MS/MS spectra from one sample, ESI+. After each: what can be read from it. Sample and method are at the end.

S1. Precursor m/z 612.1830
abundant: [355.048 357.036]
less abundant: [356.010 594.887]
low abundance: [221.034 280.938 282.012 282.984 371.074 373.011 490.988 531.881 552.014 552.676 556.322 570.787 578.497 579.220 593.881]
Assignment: Reads as siloxane background ion. This scan alone may not settle the call. Retention 1.8 min.

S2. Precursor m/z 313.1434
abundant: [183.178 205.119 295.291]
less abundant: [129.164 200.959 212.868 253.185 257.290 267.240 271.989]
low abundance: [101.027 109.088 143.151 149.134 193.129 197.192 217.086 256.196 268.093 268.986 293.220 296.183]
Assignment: Ion formula probably C19H21O4+. This scan alone may not settle the call. Much of the strong signal is not assigned to this ion. Retention 1.9 min.

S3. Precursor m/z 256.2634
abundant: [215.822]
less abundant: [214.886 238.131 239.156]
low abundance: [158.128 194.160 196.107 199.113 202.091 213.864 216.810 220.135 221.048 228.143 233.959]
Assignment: Ion formula probably C16H34NO+. Much of the strong signal is not assigned to this ion. Retention 2.1 min.

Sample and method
Species: Homo sapiens
Mass spectrometer: LTQ Orbitrap Velos
Preparation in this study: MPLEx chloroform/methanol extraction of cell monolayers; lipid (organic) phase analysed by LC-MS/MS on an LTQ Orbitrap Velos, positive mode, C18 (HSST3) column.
Treatment: mock infection
Method: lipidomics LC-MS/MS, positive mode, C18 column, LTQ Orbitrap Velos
Strain: Calu-3
Material: cultured lung cells, lipid extract
Extract: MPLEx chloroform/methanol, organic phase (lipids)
Time: 0 h
Study: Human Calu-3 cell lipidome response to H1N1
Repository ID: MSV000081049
